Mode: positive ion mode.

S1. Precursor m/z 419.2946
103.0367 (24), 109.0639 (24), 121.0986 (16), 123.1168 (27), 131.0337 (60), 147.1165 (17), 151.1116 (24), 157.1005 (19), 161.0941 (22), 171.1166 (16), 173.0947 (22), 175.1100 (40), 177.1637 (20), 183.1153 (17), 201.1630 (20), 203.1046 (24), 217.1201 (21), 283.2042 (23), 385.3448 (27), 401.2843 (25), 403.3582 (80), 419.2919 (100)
Losses from the precursor: H2O to 401.2843. Small ions: 171.1166 C13H15+, 157.1005 C12H13+, 151.1116 C10H15O+. Observed at 13.1 min.

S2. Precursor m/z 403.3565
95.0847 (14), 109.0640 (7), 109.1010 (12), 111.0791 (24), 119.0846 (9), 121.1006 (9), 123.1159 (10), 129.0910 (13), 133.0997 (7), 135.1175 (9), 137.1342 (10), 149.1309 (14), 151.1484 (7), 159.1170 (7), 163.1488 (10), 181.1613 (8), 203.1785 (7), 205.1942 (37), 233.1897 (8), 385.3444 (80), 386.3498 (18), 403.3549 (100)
Ion C27H47O2+, likely [M+H]+ of C27H46O2; structure open. Estimated probability 0.81. Observed at 13.1 min.
Annotated peaks: 95.0847: C7H11+ | 109.0640: C7H9O+ | 109.1010: C8H13+ | 111.0791: C7H11O+ | 119.0846: C9H11+ | 129.0910: C7H13O2+ | 151.1484: C11H19+ | 159.1170: C12H15+ | 203.1785: C15H23+ | 205.1942: C15H25+ (C12H22O2 lost) | 233.1897: C16H25O+ (C11H22O lost) | 385.3444: C27H45O+ (H2O lost) | 403.3549: precursor

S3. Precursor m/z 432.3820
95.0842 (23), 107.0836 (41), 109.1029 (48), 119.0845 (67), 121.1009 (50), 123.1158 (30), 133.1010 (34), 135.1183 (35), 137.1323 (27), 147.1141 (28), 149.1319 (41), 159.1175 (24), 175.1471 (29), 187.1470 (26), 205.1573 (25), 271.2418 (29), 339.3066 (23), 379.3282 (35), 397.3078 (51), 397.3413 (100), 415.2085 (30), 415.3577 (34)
Composition C28H50NO2+; not identified further. Observed at 13.1 min.

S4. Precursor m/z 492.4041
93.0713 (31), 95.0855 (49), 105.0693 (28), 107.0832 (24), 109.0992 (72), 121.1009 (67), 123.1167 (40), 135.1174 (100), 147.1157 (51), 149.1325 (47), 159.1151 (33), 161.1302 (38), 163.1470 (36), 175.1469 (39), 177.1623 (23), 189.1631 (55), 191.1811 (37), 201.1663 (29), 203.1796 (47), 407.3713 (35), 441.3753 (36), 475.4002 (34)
Composition C30H54NO4+; not identified further. Estimated probability 0.96. Observed at 13.2 min.
Annotated peaks: 95.0855: C7H11+ | 105.0693: C8H9+ | 163.1470: C12H19+ | 177.1623: C13H21+ | 189.1631: C14H21+ | 203.1796: C15H23+ | 475.4002: C30H53NO3+•

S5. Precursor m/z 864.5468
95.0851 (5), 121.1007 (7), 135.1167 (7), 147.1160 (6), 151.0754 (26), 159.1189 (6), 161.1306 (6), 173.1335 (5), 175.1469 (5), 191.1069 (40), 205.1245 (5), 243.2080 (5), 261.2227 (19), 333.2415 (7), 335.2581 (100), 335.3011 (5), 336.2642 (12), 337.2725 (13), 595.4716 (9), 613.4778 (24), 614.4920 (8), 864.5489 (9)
Small ions: 151.0754 C9H11O2+, 95.0851 C7H11+. Observed at 13.2 min.

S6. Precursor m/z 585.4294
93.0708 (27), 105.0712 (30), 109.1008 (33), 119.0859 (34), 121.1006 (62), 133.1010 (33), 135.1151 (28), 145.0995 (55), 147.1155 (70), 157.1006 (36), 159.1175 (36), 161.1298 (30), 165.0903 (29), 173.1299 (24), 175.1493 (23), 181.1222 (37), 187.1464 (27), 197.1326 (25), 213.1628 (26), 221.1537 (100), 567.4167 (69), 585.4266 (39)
Ion C40H57O3+, likely [M+H]+ of C40H56O3; structure open. Class: Prenol lipids. Estimated probability 0.83. Observed at 13.2 min.
Annotated peaks: 109.1008: C8H13+ | 119.0859: C9H11+ | 157.1006: C12H13+ | 165.0903: C10H13O2+ | 181.1222: C11H17O2+ | 197.1326: C15H17+ | 213.1628: C16H21+ | 221.1537: C14H21O2+ | 567.4167: C40H55O2+ (H2O lost) | 585.4266: precursor
Ranked candidates for C40H56O3 [M+H]+: Antheraxanthin, CC(C=CC=C(C)C=CC1=C(C)CC(O)CC1(C)C)=CC=CC=C(C)C=CC=C(C)C=CC12OC1(C)CC(O)CC2(C)C: 16% | capsanthin, CC(C=CC=C(C)C=CC(=O)C1(C)CC(O)CC1(C)C)=CC=CC=C(C)C=CC=C(C)C=CC1=C(C)CC(O)CC1(C)C: 8% | not listed: 76%

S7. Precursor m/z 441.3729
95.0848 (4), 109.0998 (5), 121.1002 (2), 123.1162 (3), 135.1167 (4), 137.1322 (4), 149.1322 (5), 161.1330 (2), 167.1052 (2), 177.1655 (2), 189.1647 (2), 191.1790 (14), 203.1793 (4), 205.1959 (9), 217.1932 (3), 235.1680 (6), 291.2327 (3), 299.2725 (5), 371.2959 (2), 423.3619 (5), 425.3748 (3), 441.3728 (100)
Ion C30H49O2+, likely [M+H]+ of C30H48O2; structure open. Estimated probability 0.88. Observed at 13.2 min.
Annotated peaks: 95.0848: C7H11+ | 109.0998: C8H13+ | 137.1322: C10H17+ | 167.1052: C10H15O2+ | 191.1790: C14H23+ | 203.1793: C15H23+ | 235.1680: C15H23O2+ | 299.2725: C22H35+ (C8H14O2 lost) | 423.3619: C30H47O+ (H2O lost) | 441.3728: precursor

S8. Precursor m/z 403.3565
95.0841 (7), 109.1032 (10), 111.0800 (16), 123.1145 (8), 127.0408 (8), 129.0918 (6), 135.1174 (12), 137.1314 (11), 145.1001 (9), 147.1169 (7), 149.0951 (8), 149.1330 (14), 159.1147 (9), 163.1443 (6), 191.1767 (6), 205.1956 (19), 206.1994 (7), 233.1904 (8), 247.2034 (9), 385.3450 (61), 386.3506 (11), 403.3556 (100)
Losses from the precursor: H2O to 385.3450. Small ions: 145.1001 C11H13+, 137.1314 C10H17+, 111.0800 C7H11O+. Observed at 13.2 min.

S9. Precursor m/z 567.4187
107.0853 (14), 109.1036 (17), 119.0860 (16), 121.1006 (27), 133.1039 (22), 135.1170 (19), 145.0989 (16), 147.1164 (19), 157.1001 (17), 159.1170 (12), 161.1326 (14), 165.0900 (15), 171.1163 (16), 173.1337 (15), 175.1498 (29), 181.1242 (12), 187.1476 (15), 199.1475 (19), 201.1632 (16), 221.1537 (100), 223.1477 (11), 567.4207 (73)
Ion C40H55O2+, likely [M+H]+ of C40H54O2; structure open. Estimated probability 0.83. Observed at 13.3 min.
Annotated peaks: 107.0853: C8H11+ | 119.0860: C9H11+ | 157.1001: C12H13+ | 159.1170: C12H15+ | 165.0900: C10H13O2+ | 171.1163: C13H15+ | 187.1476: C14H19+ | 199.1475: C15H19+ | 201.1632: C15H21+ | 221.1537: C14H21O2+ | 223.1477: C17H19+ | 567.4207: precursor

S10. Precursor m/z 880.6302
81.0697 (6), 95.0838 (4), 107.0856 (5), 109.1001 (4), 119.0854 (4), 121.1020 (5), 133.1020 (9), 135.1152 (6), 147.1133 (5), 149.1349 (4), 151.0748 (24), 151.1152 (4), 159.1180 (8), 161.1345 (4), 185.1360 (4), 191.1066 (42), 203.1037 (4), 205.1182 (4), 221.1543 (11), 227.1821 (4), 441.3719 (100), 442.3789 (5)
Small ions: 107.0856 C8H11+, 81.0697 C6H9+. Observed at 13.3 min.

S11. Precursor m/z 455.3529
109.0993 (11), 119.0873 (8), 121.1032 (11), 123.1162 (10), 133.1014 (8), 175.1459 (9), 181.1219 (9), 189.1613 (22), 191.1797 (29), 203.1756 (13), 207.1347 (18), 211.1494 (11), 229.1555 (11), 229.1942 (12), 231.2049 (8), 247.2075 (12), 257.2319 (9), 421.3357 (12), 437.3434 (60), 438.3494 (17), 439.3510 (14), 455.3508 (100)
Composition C30H47O3+; not identified further. This scan alone may not settle the call. Observed at 13.3 min.

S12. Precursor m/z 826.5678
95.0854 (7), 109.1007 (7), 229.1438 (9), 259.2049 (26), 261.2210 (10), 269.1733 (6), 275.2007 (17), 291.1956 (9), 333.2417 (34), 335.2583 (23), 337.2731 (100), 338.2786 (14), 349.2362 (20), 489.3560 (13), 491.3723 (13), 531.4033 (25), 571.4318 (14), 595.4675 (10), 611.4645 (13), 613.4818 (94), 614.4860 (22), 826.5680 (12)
Small ions: 109.1007 C8H13+, 95.0854 C7H11+. Observed at 13.4 min.

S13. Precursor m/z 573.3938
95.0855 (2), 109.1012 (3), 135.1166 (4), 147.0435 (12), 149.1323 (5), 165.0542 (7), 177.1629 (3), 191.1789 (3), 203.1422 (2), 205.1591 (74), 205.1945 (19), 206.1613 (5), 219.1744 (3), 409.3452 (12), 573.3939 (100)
Ion formula probably C38H53O4+. Observed at 13.4 min.

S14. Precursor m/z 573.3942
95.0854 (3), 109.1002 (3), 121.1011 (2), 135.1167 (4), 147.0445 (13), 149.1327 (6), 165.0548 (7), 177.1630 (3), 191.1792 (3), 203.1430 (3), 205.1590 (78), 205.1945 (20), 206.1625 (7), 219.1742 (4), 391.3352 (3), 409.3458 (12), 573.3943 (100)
Ion formula probably C38H53O4+. Observed at 13.4 min.

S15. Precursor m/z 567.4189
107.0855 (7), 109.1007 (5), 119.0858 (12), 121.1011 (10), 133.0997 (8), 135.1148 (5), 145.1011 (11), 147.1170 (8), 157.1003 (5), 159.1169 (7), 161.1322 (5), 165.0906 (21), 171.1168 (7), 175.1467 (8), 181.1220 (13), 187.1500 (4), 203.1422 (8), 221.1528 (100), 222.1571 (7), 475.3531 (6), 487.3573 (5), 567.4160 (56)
Ion C40H55O2+, likely [M+H]+ of C40H54O2; structure open. Class: Prenol lipids. Estimated probability 0.78. Observed at 13.6 min.
Annotated peaks: 107.0855: C8H11+ | 109.1007: C8H13+ | 119.0858: C9H11+ | 145.1011: C11H13+ | 157.1003: C12H13+ | 159.1169: C12H15+ | 165.0906: C10H13O2+ | 171.1168: C13H15+ | 181.1220: C11H17O2+ | 203.1422: C14H19O+ | 221.1528: C14H21O2+ | 475.3531: C33H47O2+ (C7H8 lost) | 487.3573: C34H47O2+ (C6H8 lost) | 567.4160: precursor
Ranked candidates for C40H54O2 [M+H]+: Diatoxanthin, CC(C#CC1=C(C)CC(O)CC1(C)C)=CC=CC(C)=CC=CC=C(C)C=CC=C(C)C=CC1=C(C)CC(O)CC1(C)C: 7% | CC(C#CC1=C(C)CCCC1(C)C)=CC=CC(C)=CC=CC=C(C)C=CC=C(C)C=CC12OC(CC1(C)C)CC2(C)O (in silico): 3% | not listed: 90%

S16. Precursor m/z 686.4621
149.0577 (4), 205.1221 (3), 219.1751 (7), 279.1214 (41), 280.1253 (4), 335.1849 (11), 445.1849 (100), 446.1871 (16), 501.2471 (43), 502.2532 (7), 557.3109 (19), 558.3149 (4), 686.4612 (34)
Ion C40H64NO8+, likely [M+NH4]+ of C40H60O8; structure open. Estimated probability 0.76. Observed at 13.6 min.
Annotated peaks: 279.1214: C15H19O5+ | 335.1849: C19H27O5+ | 445.1849: C24H29O8+ | 501.2471: C28H37O8+ (C12H27N lost) | 557.3109: C32H45O8+ (C8H19N lost) | 686.4612: precursor
Ranked candidates for C40H60O8 [M+NH4]+: CC(C)(C)c1cc(CCC(=O)OCC2(COC(=O)CCc3cc(C(C)(C)C)c(O)c(C(C)(C)C)c3)COCOC2)cc(C(C)(C)C)c1O (in silico): 17% | not listed: 83%

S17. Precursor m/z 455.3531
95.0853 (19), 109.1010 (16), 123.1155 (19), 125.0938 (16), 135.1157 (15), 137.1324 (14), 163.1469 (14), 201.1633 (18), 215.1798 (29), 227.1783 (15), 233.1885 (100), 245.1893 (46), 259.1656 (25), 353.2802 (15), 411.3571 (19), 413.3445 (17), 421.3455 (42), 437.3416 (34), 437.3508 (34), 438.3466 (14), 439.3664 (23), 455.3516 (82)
Ion formula probably C30H47O3+. This scan alone may not settle the call. Estimated probability 0.60. Observed at 13.6 min.
Annotated peaks: 95.0853: C7H11+ | 109.1010: C8H13+ | 137.1324: C10H17+ | 163.1469: C12H19+ | 201.1633: C15H21+ | 227.1783: C17H23+ | 233.1885: C16H25O+ | 245.1893: C17H25O+ | 437.3416: C30H45O2+ (H2O lost) | 455.3516: precursor

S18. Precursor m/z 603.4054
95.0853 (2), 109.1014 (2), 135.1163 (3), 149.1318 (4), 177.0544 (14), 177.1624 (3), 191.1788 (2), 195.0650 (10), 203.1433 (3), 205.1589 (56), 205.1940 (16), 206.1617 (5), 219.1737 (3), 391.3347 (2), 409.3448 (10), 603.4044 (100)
Unassigned. Observed at 13.8 min.

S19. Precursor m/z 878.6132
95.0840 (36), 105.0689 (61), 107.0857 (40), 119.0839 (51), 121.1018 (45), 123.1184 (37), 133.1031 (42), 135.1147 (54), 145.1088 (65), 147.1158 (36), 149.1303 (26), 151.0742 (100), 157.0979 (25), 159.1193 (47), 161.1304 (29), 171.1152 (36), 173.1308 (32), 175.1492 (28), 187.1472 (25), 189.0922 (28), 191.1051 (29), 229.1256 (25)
Small ions: 107.0857 C8H11+, 105.0689 C8H9+. Observed at 13.9 min.

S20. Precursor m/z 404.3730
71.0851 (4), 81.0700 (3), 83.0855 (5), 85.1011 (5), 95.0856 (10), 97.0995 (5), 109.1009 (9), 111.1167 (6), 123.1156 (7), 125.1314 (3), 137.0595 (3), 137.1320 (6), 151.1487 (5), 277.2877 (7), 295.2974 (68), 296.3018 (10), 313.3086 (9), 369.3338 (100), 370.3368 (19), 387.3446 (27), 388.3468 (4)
A weak lead: MG 20:0, C23H46O4, [M+NH4]+. Estimated probability 0.50. Observed at 14.1 min.
Annotated peaks: 71.0851: C5H11+ | 83.0855: C6H11+ | 85.1011: C6H13+ | 95.0856: C7H11+ | 109.1009: C8H13+ | 111.1167: C8H15+ | 137.1320: C10H17+ | 277.2877: C20H37+ (C3H13NO4 lost) | 295.2974: C20H39O+ (C3H11NO3 lost) | 313.3086: C20H41O2+ (C3H9NO2 lost) | 369.3338: C23H45O3+ (H2O + NH3 lost) | 387.3446: C23H47O4+ (NH3 lost)

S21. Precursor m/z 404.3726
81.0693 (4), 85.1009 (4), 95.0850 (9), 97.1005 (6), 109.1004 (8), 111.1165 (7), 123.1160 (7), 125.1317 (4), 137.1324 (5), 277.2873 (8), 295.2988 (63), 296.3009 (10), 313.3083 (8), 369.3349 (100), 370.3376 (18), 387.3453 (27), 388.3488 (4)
A weak lead: MG 20:0, C23H46O4, [M+NH4]+. Estimated probability 0.50. Observed at 14.1 min.
Annotated peaks: 85.1009: C6H13+ | 95.0850: C7H11+ | 97.1005: C7H13+ | 109.1004: C8H13+ | 111.1165: C8H15+ | 137.1324: C10H17+ | 277.2873: C20H37+ (C3H13NO4 lost) | 295.2988: C20H39O+ (C3H11NO3 lost) | 313.3083: C20H41O2+ (C3H9NO2 lost) | 369.3349: C23H45O3+ (H2O + NH3 lost) | 387.3453: C23H47O4+ (NH3 lost)

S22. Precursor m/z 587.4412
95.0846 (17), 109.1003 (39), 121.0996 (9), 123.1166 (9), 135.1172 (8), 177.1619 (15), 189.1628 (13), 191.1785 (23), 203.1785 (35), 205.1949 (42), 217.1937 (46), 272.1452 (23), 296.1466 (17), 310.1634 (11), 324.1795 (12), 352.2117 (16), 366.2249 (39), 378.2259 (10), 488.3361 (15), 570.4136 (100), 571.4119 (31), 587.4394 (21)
Ion formula probably C35H59N2O5+. Estimated probability 0.77. Observed at 14.1 min.
Annotated peaks: 95.0846: C7H11+ | 109.1003: C8H13+ | 189.1628: C14H21+ | 191.1785: C14H23+ | 203.1785: C15H23+ | 205.1949: C15H25+ | 217.1937: C16H25+ | 310.1634: C16H24NO5+ | 324.1795: C17H26NO5+ | 352.2117: C19H30NO5+ | 366.2249: C20H32NO5+ | 378.2259: C21H32NO5+ | 488.3361: C29H46NO5+ (C6H13N lost) | 570.4136: C35H56NO5+ (NH3 lost) | 587.4394: precursor

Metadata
Source given for the study: eudicotyledons
Acquired on: Maxis II q-TOF
Preparation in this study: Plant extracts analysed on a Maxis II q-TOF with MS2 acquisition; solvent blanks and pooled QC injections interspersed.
Title: Various plant parts
Keywords: Euphorbia, LC-MS
Repository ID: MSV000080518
